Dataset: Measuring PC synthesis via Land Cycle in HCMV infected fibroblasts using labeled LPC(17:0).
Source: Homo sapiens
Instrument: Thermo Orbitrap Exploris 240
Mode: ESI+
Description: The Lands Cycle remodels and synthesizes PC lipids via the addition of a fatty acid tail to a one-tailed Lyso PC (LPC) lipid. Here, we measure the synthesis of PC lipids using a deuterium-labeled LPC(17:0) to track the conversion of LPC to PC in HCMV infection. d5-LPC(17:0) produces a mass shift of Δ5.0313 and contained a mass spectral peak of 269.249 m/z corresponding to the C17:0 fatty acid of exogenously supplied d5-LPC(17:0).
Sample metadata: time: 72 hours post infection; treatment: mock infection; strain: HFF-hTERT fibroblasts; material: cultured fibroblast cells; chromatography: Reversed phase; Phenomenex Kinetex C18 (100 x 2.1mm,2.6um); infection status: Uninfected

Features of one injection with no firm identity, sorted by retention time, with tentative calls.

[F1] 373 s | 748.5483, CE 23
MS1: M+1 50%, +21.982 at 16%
[184.0732,100] C5H15NO4P+
[565.4216,3]
[689.4126,4]
[748.5494,40] C40H79NO9P+ (precursor)
-> Likely formula C40H78NO9P ([M+H]+, ion C40H79NO9P+). Likely class: Glycerophospholipids. Estimated probability 0.79.

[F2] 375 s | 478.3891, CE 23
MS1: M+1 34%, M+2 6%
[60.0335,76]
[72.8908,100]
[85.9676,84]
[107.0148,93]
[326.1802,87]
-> Best ion formula, uncertain: C29H52NO4+. Some main peaks are unassigned, so the spectrum may be mixed.

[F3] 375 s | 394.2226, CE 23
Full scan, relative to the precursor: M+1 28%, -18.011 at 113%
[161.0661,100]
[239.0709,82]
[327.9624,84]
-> Best ion formula, uncertain: C21H32NO6+. A better scan would help confirm this.

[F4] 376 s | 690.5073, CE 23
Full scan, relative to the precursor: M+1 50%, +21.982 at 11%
[184.0732,100] C5H15NO4P+
[690.5047,21] C37H73NO8P+ (precursor)
-> Likely formula C37H72NO8P ([M+H]+, ion C37H73NO8P+). Estimated probability 0.76.

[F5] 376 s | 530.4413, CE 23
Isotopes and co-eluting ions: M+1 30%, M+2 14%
[266.1753,64] C15H24NO3+
[304.0073,43]
[369.2995,100] C22H41O4+
[396.7262,41]
-> Best ion formula, uncertain: C30H60NO6+. Estimated probability 0.89.

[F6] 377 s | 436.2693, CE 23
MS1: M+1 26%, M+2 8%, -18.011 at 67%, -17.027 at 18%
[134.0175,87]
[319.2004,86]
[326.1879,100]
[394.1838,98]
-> Best ion formula, uncertain: C24H38NO6+. This ion alone may not settle the call.

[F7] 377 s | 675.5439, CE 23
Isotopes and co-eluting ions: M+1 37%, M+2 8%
[184.0731,100] C5H15NO4P+
[675.5447,3] C37H76N2O6P+ (precursor)
-> Likely formula C37H75N2O6P ([M+H]+, ion C37H76N2O6P+). A better scan would help confirm this. Estimated probability 0.84.

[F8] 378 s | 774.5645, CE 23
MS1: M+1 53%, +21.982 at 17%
[184.0732,100] C5H15NO4P+
[774.5645,50] C42H81NO9P+ (precursor)
-> Likely formula C42H80NO9P ([M+H]+, ion C42H81NO9P+). Estimated probability 0.92.
